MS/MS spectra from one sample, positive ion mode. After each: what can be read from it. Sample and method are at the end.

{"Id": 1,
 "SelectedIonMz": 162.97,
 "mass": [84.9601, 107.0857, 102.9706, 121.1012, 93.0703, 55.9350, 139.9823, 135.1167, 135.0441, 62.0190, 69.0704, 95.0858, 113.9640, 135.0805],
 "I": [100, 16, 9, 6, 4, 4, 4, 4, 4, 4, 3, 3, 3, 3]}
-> Reads as inorganic or metal-containing ion. This scan alone may not settle the call. Retention 104 s.

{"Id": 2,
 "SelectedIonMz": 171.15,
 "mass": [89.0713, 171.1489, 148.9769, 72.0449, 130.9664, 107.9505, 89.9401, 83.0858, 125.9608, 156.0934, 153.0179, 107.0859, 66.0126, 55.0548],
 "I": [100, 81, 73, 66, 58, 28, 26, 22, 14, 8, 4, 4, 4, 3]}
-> Low-mass fragments fit 89.0713 C3H9N2O+, 83.0858 C6H11+, 72.0449 C3H6NO+. Formula: undetermined. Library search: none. Retention 105 s.

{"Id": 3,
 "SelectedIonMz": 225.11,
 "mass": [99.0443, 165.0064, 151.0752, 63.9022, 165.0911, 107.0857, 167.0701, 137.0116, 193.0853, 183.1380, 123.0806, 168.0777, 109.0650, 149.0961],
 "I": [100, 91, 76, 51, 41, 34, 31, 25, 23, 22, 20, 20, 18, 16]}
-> Low-mass fragments fit 99.0443 C5H7O2+. Formula: undetermined. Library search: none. Retention 106 s.

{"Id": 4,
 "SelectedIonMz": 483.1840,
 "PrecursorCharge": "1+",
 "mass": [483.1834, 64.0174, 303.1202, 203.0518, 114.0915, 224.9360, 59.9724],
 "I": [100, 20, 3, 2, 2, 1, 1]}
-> Low-mass fragments fit 114.0915 C6H12NO+. Formula: undetermined. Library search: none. Retention 106 s.

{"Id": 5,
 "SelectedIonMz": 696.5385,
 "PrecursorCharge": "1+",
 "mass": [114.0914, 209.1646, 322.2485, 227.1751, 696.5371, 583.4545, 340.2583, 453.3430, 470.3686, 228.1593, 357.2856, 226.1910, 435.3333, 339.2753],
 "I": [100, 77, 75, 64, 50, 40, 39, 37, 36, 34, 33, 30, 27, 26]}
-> Low-mass fragments fit 114.0914 C6H12NO+. Formula: undetermined. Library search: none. Retention 108 s.

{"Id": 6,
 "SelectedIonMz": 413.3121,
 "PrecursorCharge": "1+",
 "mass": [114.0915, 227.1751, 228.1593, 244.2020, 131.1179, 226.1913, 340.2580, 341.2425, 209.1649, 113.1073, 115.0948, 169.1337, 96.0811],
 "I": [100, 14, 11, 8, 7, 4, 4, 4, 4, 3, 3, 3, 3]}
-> Low-mass fragments fit 131.1179 C6H15N2O+, 114.0915 C6H12NO+. Formula: undetermined. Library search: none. Retention 108 s.

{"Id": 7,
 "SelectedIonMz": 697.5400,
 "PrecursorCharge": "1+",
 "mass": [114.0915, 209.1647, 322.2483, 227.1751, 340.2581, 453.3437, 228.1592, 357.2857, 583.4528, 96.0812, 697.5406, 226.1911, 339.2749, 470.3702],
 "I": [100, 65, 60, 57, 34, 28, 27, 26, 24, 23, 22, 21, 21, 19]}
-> C36H70N7O6+; most likely C36H69N7O6 as [M+H]+. No structure assigned. The selected precursor is its M+1 isotope peak. Retention 109 s.

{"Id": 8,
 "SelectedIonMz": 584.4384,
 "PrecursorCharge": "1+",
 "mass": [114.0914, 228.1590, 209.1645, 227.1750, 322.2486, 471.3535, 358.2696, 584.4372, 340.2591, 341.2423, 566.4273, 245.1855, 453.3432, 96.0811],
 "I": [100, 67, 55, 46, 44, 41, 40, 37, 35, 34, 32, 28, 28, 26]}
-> Low-mass fragments fit 114.0914 C6H12NO+, 96.0811 C6H10N+. Formula: undetermined. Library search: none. Retention 112 s.

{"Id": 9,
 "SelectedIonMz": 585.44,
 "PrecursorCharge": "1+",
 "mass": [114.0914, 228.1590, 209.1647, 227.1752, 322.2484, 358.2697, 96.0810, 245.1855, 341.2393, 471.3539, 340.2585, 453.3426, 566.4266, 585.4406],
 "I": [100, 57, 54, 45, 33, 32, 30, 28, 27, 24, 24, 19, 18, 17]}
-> Tentatively NCCCCCC(=O)NCCCCCC(=O)NCCCCCC(=O)NCCCCCC(=O)NCCCCCC(=O)O (C30H57N5O6, [M+H]+). The selected precursor is its M+1 isotope peak. Retention 112 s.

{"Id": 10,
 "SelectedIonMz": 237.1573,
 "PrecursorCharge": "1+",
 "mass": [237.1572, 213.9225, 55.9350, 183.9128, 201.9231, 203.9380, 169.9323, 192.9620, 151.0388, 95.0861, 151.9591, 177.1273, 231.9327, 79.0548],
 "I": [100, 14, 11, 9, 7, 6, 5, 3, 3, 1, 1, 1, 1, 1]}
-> Reads as inorganic or metal-containing ion. Retention 113 s.

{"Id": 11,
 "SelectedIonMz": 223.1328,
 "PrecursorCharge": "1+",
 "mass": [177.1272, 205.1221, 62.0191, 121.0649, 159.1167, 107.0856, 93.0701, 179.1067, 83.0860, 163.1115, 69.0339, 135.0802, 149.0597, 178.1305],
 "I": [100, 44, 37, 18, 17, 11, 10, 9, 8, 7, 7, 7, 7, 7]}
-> Low-mass fragments fit 163.1115 C11H15O+, 135.0802 C9H11O+, 121.0649 C8H9O+, 107.0856 C8H11+, 93.0701 C7H9+, 83.0860 C6H11+, 69.0339 C4H5O+. Formula: undetermined. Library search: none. Retention 113 s.

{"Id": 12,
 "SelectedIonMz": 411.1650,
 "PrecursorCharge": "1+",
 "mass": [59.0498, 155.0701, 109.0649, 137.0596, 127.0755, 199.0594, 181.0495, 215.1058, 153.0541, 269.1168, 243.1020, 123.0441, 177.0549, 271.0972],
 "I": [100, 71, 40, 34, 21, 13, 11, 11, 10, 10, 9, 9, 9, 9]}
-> Low-mass fragments fit 155.0701 C8H11O3+, 127.0755 C7H11O2+, 123.0441 C7H7O2+, 109.0649 C7H9O+. Formula: undetermined. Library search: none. Retention 114 s.

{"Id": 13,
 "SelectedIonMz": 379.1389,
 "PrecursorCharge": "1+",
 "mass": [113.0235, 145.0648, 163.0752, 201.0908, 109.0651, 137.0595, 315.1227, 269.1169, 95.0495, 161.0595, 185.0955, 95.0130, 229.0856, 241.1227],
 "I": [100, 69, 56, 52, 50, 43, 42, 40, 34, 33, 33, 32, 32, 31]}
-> Low-mass fragments fit 113.0235 C5H5O3+, 109.0651 C7H9O+, 95.0495 C6H7O+, 95.0130 C5H3O2+. Formula: undetermined. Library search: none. Retention 114 s.

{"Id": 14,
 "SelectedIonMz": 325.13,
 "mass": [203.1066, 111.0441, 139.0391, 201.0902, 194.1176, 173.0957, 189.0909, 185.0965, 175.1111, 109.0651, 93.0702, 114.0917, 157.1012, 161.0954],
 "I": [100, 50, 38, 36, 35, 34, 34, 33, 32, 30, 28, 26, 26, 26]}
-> Reads as calcium adduct ion (CaC13H26O5Na+). Retention 114 s.

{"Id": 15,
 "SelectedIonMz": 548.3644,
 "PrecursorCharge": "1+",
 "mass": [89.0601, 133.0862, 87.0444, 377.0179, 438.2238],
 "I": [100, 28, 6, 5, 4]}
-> Low-mass fragments fit 89.0601 C4H9O2+, 87.0444 C4H7O2+. Commonly read as 89.0601 (polyethylene glycol unit), though other structures fit. Formula: undetermined. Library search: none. Retention 116 s.

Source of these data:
Species: Euphorbiaceae
MS platform: Q-Exactive Plus
Preparation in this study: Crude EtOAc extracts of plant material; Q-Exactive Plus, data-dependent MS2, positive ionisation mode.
Material: plant crude extract
Extract: ethyl acetate
Method: Q-Exactive Plus, ddMS2, positive mode
Setting: New Caledonia
Study: New Caledonian Euphorbiaceae part1
Tags: euphorbiaceae, new-caledonia
